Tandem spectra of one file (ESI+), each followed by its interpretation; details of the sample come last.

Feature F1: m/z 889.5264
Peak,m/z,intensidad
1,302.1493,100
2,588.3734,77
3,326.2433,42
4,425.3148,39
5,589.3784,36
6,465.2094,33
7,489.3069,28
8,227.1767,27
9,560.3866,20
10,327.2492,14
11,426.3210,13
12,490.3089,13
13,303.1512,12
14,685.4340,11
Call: [M+H]+ of C47H68N8O9; a weak lead is CC(C)CC(N)C(=O)NC(CC(C)C)C(=O)NC(C(=O)NC(C(=O)NC(Cc1ccc(O)cc1)C(=O)N1CCCC1C(=O)NC(Cc1c[nH]c2ccccc12)C(=O)O)C(C)C)C(C)C or something close to it. tR 262 s.
Chance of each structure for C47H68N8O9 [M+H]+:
64% CC(C)CC(N)C(=O)NC(CC(C)C)C(=O)NC(C(=O)NC(C(=O)NC(Cc1ccc(O)cc1)C(=O)N1CCCC1C(=O)NC(Cc1c[nH]c2ccccc12)C(=O)O)C(C)C)C(C)C
36% not listed

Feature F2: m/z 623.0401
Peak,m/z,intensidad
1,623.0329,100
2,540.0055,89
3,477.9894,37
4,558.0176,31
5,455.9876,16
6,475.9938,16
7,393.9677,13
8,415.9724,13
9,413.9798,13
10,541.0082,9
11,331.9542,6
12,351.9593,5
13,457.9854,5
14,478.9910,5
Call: Reads as inorganic or metal-containing ion. A better scan would help confirm this. tR 285 s.

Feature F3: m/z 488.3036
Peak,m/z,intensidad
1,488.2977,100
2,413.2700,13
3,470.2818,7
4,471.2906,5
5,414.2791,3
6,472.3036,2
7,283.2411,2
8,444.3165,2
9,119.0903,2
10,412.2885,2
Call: [M+Na]+ of C26H43NO6; a weak lead is glycocholic acid, CC(CCC(=O)NCC(=O)O)C1CCC2C3C(O)CC4CC(O)CCC4(C)C3CC(O)C12C or something close to it. tR 286 s.
Fragment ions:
413.2700: C26H37O4+ (H6NNaO2 lost)
470.2818: C26H41NNaO5+ (H2O lost)
488.2977: C26H43NNaO6+ precursor
Chance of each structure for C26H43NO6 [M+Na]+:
6% glycocholic acid, CC(CCC(=O)NCC(=O)O)C1CCC2C3C(O)CC4CC(O)CCC4(C)C3CC(O)C12C
4% CC(CCC(=O)NCC(=O)O)C1CCC2C3(O)CCC4CC(O)CCC4(C)C3CC(O)C12C
3% CC(CCC(=O)NCC(=O)O)C1CCC2(O)C3C(O)CC4CC(O)CCC4(C)C3CCC12C (in silico)
87% not listed

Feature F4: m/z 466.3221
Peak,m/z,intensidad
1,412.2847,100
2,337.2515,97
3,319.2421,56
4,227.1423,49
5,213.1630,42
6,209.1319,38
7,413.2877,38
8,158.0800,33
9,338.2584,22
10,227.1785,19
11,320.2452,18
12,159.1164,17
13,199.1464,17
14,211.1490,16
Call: Likely glycocholic acid, CC(CCC(=O)NCC(=O)O)C1CCC2C3C(O)CC4CC(O)CCC4(C)C3CC(O)C12C (C26H43NO6, [M+H]+). tR 287 s.
Fragment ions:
158.0800: C7H12NO3+ from *C(C)CCC(=O)NCC(=O)O
159.1164: C12H15+
199.1464: C15H19+
209.1319: C16H17+
211.1490: C16H19+
213.1630: C16H21+
227.1423: C16H19O+
227.1785: C17H23+
319.2421: C24H31+
337.2515: C24H33O+
412.2847: C26H38NO3+ (3 H2O lost)
Chance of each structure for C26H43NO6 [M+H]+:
89% glycocholic acid, CC(CCC(=O)NCC(=O)O)C1CCC2C3C(O)CC4CC(O)CCC4(C)C3CC(O)C12C
11% not listed

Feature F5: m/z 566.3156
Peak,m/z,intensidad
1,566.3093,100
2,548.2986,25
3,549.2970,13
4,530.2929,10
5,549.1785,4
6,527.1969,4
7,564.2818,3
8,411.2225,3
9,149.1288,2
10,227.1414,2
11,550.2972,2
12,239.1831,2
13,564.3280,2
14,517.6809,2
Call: Ion C31H45NNaO7+, likely [M+Na]+ of C31H45NO7; structure open. tR 292 s.
Fragment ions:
548.2986: C31H43NNaO6+ (H2O lost)
566.3093: C31H45NNaO7+ precursor
Chance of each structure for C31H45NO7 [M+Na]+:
12% CC(CCC(=O)Nc1ccc(O)c(C(=O)O)c1)C1CCC2C3C(O)CC4CC(O)CCC4(C)C3CC(O)C12C (in silico)
4% CC(CCC(=O)Nc1ccc(C(=O)O)c(O)c1)C1CCC2C3C(O)CC4CC(O)CCC4(C)C3CC(O)C12C (in silico)
84% not listed

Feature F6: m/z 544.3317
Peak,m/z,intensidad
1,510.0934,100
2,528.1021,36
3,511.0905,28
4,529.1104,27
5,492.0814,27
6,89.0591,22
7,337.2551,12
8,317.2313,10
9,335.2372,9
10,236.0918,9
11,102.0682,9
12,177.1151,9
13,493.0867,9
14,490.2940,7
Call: The ion is C31H46NO7+. A better scan would help confirm this. Some main peaks are unassigned, so the spectrum may be mixed. tR 297 s.

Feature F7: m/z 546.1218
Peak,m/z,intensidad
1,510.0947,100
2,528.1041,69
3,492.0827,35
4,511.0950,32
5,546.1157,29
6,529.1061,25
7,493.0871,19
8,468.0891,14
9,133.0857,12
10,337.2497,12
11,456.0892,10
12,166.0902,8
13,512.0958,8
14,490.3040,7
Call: Ion C27H20N3O10+, likely [M+H]+ of C27H19N3O10; structure open. tR 297 s.
Fragment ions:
468.0891: C23H18NO10+ (C4H2N2 lost)
492.0827: C27H14N3O7+ (3 H2O lost)
493.0871: C24H17N2O10+ (C3H3N lost)
510.0947: C27H16N3O8+ (2 H2O lost)
528.1041: C27H18N3O9+ (H2O lost)
546.1157: C27H20N3O10+ precursor
Chance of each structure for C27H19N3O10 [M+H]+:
16% O=C(O)c1cc(N=C2C=C(Nc3ccc(O)c(C(=O)O)c3)C(=Nc3ccc(O)c(C(=O)O)c3)C=C2O)ccc1O
84% not listed

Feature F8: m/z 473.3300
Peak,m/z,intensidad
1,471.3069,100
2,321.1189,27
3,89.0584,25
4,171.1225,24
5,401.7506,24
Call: Best ion formula, uncertain: C29H45O5+. This ion alone may not settle the call. tR 302 s.

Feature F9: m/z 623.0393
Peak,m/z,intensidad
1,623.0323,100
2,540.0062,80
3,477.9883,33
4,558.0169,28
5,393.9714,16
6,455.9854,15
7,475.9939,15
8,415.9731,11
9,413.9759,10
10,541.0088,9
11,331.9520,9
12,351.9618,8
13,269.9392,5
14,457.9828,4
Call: Reads as inorganic or metal-containing ion. A better scan would help confirm this. tR 317 s.

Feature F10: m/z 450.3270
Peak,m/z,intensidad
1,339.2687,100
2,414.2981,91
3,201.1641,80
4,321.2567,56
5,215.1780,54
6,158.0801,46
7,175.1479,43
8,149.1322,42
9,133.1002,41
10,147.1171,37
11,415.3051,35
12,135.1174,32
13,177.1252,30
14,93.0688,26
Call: Likely Glycoursodeoxycholic acid, CC(CCC(=O)NCC(=O)O)C1CCC2C3C(O)CC4CC(O)CCC4(C)C3CCC12C (C26H43NO5, [M+H]+). tR 318 s.
Fragment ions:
93.0688: C7H9+
133.1002: C10H13+
135.1174: C10H15+
147.1171: C11H15+
149.1322: C11H17+
158.0801: C7H12NO3+ from *C(C)CCC(=O)NCC(=O)O
175.1479: C13H19+
177.1252: C12H17O+
201.1641: C15H21+
215.1780: C16H23+
321.2567: C24H33+
339.2687: C24H35O+
414.2981: C26H40NO3+ (2 H2O lost)
Chance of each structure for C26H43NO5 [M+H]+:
82% Glycoursodeoxycholic acid, CC(CCC(=O)NCC(=O)O)C1CCC2C3C(O)CC4CC(O)CCC4(C)C3CCC12C
3% glycodeoxycholic acid, CC(CCC(=O)NCC(=O)O)C1CCC2C3CCC4CC(O)CCC4(C)C3CC(O)C12C
15% not listed

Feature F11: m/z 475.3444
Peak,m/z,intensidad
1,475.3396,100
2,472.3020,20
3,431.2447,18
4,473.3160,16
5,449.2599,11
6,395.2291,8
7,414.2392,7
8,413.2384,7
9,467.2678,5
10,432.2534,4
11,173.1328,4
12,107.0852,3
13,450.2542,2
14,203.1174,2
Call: Best ion formula, uncertain: C27H48NaO5+. This ion alone may not settle the call. tR 321 s.

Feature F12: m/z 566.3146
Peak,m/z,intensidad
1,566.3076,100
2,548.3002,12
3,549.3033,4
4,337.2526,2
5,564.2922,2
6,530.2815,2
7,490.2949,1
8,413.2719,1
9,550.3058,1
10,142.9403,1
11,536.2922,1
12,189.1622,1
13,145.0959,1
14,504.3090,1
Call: Ion C31H45NNaO7+, likely [M+Na]+ of C31H45NO7; structure open. A better scan would help confirm this. tR 326 s.
Fragment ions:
504.3090: C30H43NNaO4+ (CH2O3 lost)
536.2922: C30H43NNaO6+ (CH2O lost)
548.3002: C31H43NNaO6+ (H2O lost)
566.3076: C31H45NNaO7+ precursor
Chance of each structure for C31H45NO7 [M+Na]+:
14% CC(CCC(=O)Nc1ccc(O)c(C(=O)O)c1)C1CCC2C3C(O)CC4CC(O)CCC4(C)C3CC(O)C12C (in silico)
86% not listed

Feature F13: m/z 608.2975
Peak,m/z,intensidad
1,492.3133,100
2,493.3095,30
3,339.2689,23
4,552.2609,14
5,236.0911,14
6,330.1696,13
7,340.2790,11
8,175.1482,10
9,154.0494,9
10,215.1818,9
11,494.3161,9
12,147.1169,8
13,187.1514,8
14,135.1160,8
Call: Ion C31H46NO9S+, likely [M+H]+ of C31H45NO9S; structure open. tR 328 s.
Fragment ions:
135.1160: C10H15+
147.1169: C11H15+
154.0494: C7H8NO3+
175.1482: C13H19+
187.1514: C11H23S+
215.1818: C13H27S+
492.3133: C28H46NO4S+
493.3095: C28H45O7+
552.2609: C28H42NO8S+ (C3H4O lost)
Chance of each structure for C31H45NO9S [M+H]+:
22% CC(CCC(=O)Nc1ccc(O)c(C(=O)O)c1)C1CCC2C3CCC4CC(OS(=O)(=O)O)CCC4(C)C3CC(O)C12C (in silico)
78% not listed

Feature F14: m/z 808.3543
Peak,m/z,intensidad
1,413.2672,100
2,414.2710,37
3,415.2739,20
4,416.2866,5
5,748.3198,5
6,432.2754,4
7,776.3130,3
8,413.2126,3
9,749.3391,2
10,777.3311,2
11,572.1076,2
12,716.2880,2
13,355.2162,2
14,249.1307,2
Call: [M+Na]+ of C43H51N3O11; a weak lead is Rifaximin, COC1C=COC2(C)Oc3c(C)c(O)c4c(O)c(c5c(nc6cc(C)ccn65)c4c3C2=O)NC(=O)C(C)=CC=CC(C)C(O)C(C)C(O)C(C)C(OC(C)=O)C1C or something close to it. A better scan would help confirm this. tR 340 s.
Chance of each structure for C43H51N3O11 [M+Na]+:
42% Rifaximin, COC1C=COC2(C)Oc3c(C)c(O)c4c(O)c(c5c(nc6cc(C)ccn65)c4c3C2=O)NC(=O)C(C)=CC=CC(C)C(O)C(C)C(O)C(C)C(OC(C)=O)C1C
5% COC1C=COC2(C)Oc3c(C)c(O)c4c(c3C2=O)C(=N)C(Nc2ccccc2)=C(NC(=O)C(C)=CC=CC(C)C(O)C(C)C(O)C(C)C(OC(C)=O)C1C)C4=O
3% CCc1ccn2c(c1)nc1c3c4c5cc(O)c3c(O)c(c12)NC(=O)C(C)=CC=CC(C)C(O)C(C)C(O)C(C)C(OC(C)=O)C(C)C(OC)C=COC(C)(O5)C4=O
50% not listed

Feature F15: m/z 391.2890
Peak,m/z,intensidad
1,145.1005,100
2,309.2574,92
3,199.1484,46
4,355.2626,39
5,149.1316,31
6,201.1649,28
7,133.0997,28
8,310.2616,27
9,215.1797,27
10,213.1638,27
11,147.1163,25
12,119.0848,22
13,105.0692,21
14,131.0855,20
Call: [M+H]+ of C24H38O4; best candidate, uncertain: 12-Ketolithocholic acid, CC(CCC(=O)O)C1CCC2C3CCC4CC(O)CCC4(C)C3CC(=O)C12C. Likely class: Steroids and steroid derivatives. tR 341 s.
Fragment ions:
105.0692: C8H9+
119.0848: C9H11+
131.0855: C10H11+
133.0997: C10H13+
145.1005: C11H13+
147.1163: C11H15+
149.1316: C11H17+
199.1484: C15H19+
201.1649: C15H21+
213.1638: C16H21+
215.1797: C16H23+
309.2574: C23H33+ (CH6O4 lost)
355.2626: C24H35O2+ (2 H2O lost)
Chance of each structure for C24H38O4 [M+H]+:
56% 12-Ketolithocholic acid, CC(CCC(=O)O)C1CCC2C3CCC4CC(O)CCC4(C)C3CC(=O)C12C
5% CC(CC(O)C(=O)O)C1CCC2C3CCC4CCCCC4(C)C3CC(=O)C12C
4% 7beta-Hydroxy-12-oxo-5beta-cholan-24-oic Acid, CC(CCC(=O)O)C1CCC2C3C(O)CC4CCCCC4(C)C3CC(=O)C12C
35% not listed

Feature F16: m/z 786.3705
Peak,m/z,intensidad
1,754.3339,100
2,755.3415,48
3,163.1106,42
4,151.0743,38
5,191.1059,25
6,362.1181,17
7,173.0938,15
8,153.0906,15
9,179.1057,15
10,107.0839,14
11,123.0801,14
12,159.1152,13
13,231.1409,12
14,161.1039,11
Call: [M+H]+ of C43H51N3O11; probably Rifaximin, COC1C=COC2(C)Oc3c(C)c(O)c4c(O)c(c5c(nc6cc(C)ccn65)c4c3C2=O)NC(=O)C(C)=CC=CC(C)C(O)C(C)C(O)C(C)C(OC(C)=O)C1C or a near isomer. This ion alone may not settle the call. tR 342 s.
Fragment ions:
107.0839: C8H11+
123.0801: C8H11O+
151.0743: C9H11O2+
153.0906: C9H13O2+
159.1152: C12H15+
163.1106: C11H15O+
179.1057: C11H15O2+
191.1059: C12H15O2+
754.3339: C42H48N3O10+ (CH4O lost)

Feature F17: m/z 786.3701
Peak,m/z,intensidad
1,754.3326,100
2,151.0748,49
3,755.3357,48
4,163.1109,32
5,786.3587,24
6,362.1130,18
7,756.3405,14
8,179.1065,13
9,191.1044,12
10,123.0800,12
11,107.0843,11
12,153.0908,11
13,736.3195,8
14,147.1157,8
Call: [M+H]+ of C43H51N3O11; probably Rifaximin, COC1C=COC2(C)Oc3c(C)c(O)c4c(O)c(c5c(nc6cc(C)ccn65)c4c3C2=O)NC(=O)C(C)=CC=CC(C)C(O)C(C)C(O)C(C)C(OC(C)=O)C1C or a near isomer. This ion alone may not settle the call. tR 343 s.
Fragment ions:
107.0843: C8H11+
123.0800: C8H11O+
147.1157: C11H15+
151.0748: C9H11O2+
153.0908: C9H13O2+
163.1109: C11H15O+
179.1065: C11H15O2+
191.1044: C12H15O2+
736.3195: C42H46N3O9+ (CH6O2 lost)
754.3326: C42H48N3O10+ (CH4O lost)
786.3587: C43H52N3O11+ precursor

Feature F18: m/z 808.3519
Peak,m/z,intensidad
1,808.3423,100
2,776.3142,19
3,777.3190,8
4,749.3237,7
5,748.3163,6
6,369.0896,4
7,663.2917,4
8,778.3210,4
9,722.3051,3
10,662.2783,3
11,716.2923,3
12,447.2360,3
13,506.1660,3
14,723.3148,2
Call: [M+Na]+ of C43H51N3O11; best candidate, uncertain: Rifaximin, COC1C=COC2(C)Oc3c(C)c(O)c4c(O)c(c5c(nc6cc(C)ccn65)c4c3C2=O)NC(=O)C(C)=CC=CC(C)C(O)C(C)C(O)C(C)C(OC(C)=O)C1C. A better scan would help confirm this. tR 343 s.
Fragment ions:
662.2783: C37H41N3NaO7+
748.3163: C41H47N3NaO9+ (C2H4O2 lost)
776.3142: C42H47N3NaO10+ (CH4O lost)
808.3423: C43H51N3NaO11+ precursor
Chance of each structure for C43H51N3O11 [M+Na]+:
54% Rifaximin, COC1C=COC2(C)Oc3c(C)c(O)c4c(O)c(c5c(nc6cc(C)ccn65)c4c3C2=O)NC(=O)C(C)=CC=CC(C)C(O)C(C)C(O)C(C)C(OC(C)=O)C1C
6% COC1C=COC2(C)Oc3c(C)c(O)c4c(c3C2=O)C(=N)C(Nc2ccccc2)=C(NC(=O)C(C)=CC=CC(C)C(O)C(C)C(O)C(C)C(OC(C)=O)C1C)C4=O
4% CCc1ccn2c(c1)nc1c3c4c5cc(O)c3c(O)c(c12)NC(=O)C(C)=CC=CC(C)C(O)C(C)C(O)C(C)C(OC(C)=O)C(C)C(OC)C=COC(C)(O5)C4=O
3% COC1C=COC2(C)Oc3c(C)c(O)c4c(O)c(c5c(nc6c(C)cccn65)c4c3C2=O)NC(=O)C(C)=CC=CC(C)C(O)C(C)C(O)C(C)C(OC(C)=O)C1C
33% not listed

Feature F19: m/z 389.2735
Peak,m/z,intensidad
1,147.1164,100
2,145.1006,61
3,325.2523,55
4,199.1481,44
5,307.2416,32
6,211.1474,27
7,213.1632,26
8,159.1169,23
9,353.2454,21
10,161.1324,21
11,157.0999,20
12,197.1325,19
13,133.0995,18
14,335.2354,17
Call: [M+H]+ of C24H36O4; best candidate, uncertain: 3,12-Diketocholanic acid, CC(CCC(=O)O)C1CCC2C3CCC4CC(=O)CCC4(C)C3CC(=O)C12C. tR 344 s.
Fragment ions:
133.0995: C10H13+
145.1006: C11H13+
147.1164: C11H15+
157.0999: C12H13+
159.1169: C12H15+
161.1324: C12H17+
197.1325: C15H17+
199.1481: C15H19+
211.1474: C16H19+
213.1632: C16H21+
307.2416: C23H31+ (CH6O4 lost)
325.2523: C23H33O+ (CH2O2 + H2O lost)
335.2354: C24H31O+ (3 H2O lost)
353.2454: C24H33O2+ (2 H2O lost)
Chance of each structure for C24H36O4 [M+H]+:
68% 3,12-Diketocholanic acid, CC(CCC(=O)O)C1CCC2C3CCC4CC(=O)CCC4(C)C3CC(=O)C12C
3% 7,12-Dioxo-5beta-cholan-24-oic acid, CC(CCC(=O)O)C1CCC2C3C(=O)CC4CCCCC4(C)C3CC(=O)C12C
29% not listed

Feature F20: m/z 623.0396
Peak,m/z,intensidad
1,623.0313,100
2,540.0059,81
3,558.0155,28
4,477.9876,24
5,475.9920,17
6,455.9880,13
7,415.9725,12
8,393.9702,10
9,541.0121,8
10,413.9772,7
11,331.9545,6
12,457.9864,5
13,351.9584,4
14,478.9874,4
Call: Reads as inorganic or metal-containing ion. A better scan would help confirm this. tR 349 s.

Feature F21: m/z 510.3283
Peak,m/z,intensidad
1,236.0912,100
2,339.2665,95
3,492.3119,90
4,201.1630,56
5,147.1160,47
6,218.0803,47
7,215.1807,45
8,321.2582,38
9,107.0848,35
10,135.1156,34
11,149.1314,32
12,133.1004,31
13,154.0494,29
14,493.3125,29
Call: Best ion formula, uncertain: C31H44NO5+. tR 350 s.
Fragment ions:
107.0848: C8H11+
133.1004: C10H13+
135.1156: C10H15+
147.1160: C11H15+
149.1314: C11H17+
154.0494: C7H8NO3+
201.1630: C15H21+
215.1807: C16H23+
218.0803: C12H12NO3+
236.0912: C12H14NO4+
339.2665: C24H35O+
492.3119: C31H42NO4+ (H2O lost)
Chance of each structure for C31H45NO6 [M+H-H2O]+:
20% CC(CCC(=O)Nc1ccc(O)c(C(=O)O)c1)C1CCC2C3CCC4CC(O)CCC4(C)C3CC(O)C12C (in silico)
80% not listed

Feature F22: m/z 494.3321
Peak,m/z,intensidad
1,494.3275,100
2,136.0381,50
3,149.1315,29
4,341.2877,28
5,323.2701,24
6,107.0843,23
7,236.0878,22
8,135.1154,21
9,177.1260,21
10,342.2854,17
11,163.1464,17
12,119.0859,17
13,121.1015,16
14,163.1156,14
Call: Best ion formula, uncertain: C31H44NO4+. tR 355 s.
Fragment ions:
107.0843: C8H11+
119.0859: C9H11+
121.1015: C9H13+
135.1154: C10H15+
136.0381: C7H6NO2+
149.1315: C11H17+
163.1464: C12H19+
177.1260: C12H17O+
236.0878: C12H14NO4+
323.2701: C24H35+
494.3275: C31H44NO4+ precursor

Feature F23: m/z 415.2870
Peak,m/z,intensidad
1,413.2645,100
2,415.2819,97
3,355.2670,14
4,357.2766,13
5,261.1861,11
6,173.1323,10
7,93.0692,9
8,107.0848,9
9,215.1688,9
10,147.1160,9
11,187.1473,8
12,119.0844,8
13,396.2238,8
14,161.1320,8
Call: Best ion formula, uncertain: C24H40NaO4+. A better scan would help confirm this. tR 361 s.

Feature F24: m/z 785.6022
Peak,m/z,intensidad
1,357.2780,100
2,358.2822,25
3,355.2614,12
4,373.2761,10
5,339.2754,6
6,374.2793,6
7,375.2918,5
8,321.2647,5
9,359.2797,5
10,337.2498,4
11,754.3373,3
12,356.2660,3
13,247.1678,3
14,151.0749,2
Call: The ion is C48H81O8+. A better scan would help confirm this. tR 363 s.
Fragment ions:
321.2647: C17H37O5+
337.2498: C24H33O+
355.2614: C24H35O2+
357.2780: C24H37O2+
373.2761: C24H37O3+
375.2918: C24H39O3+
Chance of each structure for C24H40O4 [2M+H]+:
30% Deoxycholic acid, CC(CCC(=O)O)C1CCC2C3CCC4CC(O)CCC4(C)C3CC(O)C12C
12% ChenoDeoxyCholic acid, CC(CCC(=O)O)C1CCC2C3C(O)CC4CC(O)CCC4(C)C3CCC12C
5% Hyodeoxycholic acid, CC(CCC(=O)O)C1CCC2C3CC(O)C4CC(O)CCC4(C)C3CCC12C
4% CC(CCC(=O)O)C1CCC2C3CCC4CC(O)CCC4(C)C3C(O)CC12C
3% 1beta,3alpha-Dihydroxy-5beta-cholan-24-oic Acid, CC(CCC(=O)O)C1CCC2C3CCC4CC(O)CC(O)C4(C)C3CCC12C
46% not listed

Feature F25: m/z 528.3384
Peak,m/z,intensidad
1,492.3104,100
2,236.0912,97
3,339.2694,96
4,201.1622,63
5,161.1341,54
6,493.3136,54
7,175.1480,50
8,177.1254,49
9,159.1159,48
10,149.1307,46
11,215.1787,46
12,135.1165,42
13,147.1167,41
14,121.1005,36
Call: [M+H]+ of C31H45NO6; a weak lead is CC(CCC(=O)Nc1ccc(O)c(C(=O)O)c1)C1CCC2C3C(O)CC4CC(O)CCC4(C)C3CCC12C or something close to it. tR 365 s.
Fragment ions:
121.1005: C9H13+
135.1165: C10H15+
147.1167: C11H15+
149.1307: C11H17+
159.1159: C12H15+
175.1480: C13H19+
177.1254: C12H17O+
201.1622: C15H21+
215.1787: C16H23+
236.0912: C12H14NO4+
339.2694: C24H35O+
492.3104: C31H42NO4+ (2 H2O lost)
Chance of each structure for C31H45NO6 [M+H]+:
21% CC(CCC(=O)Nc1ccc(O)c(C(=O)O)c1)C1CCC2C3C(O)CC4CC(O)CCC4(C)C3CCC12C
79% not listed

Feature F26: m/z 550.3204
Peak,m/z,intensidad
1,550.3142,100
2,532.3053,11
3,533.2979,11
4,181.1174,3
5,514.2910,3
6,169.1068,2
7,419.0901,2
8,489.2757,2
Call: Ion C31H45NNaO6+, likely [M+Na]+ of C31H45NO6; structure open. A better scan would help confirm this. tR 366 s.
Fragment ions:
181.1174: C9H18NaO2+
532.3053: C31H43NNaO5+ (H2O lost)
550.3142: C31H45NNaO6+ precursor
Chance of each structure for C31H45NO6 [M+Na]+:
12% CC(CCC(=O)Nc1ccc(O)c(C(=O)O)c1)C1CCC2C3CCC4CC(O)CCC4(C)C3CC(O)C12C (in silico)
4% CC(CCC(=O)Nc1ccc(O)c(C(=O)O)c1)C1CCC2C3C(O)CC4CC(O)CCC4(C)C3CCC12C
84% not listed

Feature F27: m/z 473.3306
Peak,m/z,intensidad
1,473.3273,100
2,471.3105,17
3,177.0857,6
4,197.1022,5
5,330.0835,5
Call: Best ion formula, uncertain: C27H46NaO5+. A better scan would help confirm this. tR 367 s.

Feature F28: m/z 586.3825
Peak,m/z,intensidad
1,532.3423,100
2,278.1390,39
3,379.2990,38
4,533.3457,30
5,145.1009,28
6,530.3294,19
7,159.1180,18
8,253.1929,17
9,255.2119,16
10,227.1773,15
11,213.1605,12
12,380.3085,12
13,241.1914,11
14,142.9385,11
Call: Best ion formula, uncertain: C31H56NO7S+. The call may need more than this one scan. tR 368 s.
Fragment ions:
145.1009: C11H13+
159.1180: C9H19S+
213.1605: C16H21+
227.1773: C17H23+
241.1914: C18H25+
253.1929: C19H25+
532.3423: C31H50NO4S+ (3 H2O lost)

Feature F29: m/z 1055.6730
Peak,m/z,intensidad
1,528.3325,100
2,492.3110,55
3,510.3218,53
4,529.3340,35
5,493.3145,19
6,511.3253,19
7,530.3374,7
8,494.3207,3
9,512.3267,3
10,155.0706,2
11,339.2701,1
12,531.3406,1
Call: Best ion formula, uncertain: C62H91N2O12+. tR 370 s.
Chance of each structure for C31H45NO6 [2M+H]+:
12% CC(CCC(=O)Nc1ccc(O)c(C(=O)O)c1)C1CCC2C3C(O)CC4CC(O)CCC4(C)C3CCC12C
10% CC(CCC(=O)Nc1ccc(O)c(C(=O)O)c1)C1CCC2C3CCC4CC(O)CCC4(C)C3CC(O)C12C (in silico)
4% CC(C(CC(=O)O)OC(=O)c1cc(N)ccc1O)C1CCC2C3C(O)CC4CCCCC4(C)C3CCC12C
74% not listed

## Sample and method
Organism: Homo sapiens
Instrument: maXis
Preparation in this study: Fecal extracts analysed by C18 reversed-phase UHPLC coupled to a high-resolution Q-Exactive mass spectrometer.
Clinical group: ulcerative colitis
Material: feces
Dataset: IBD Severity Part 2 Human Samples
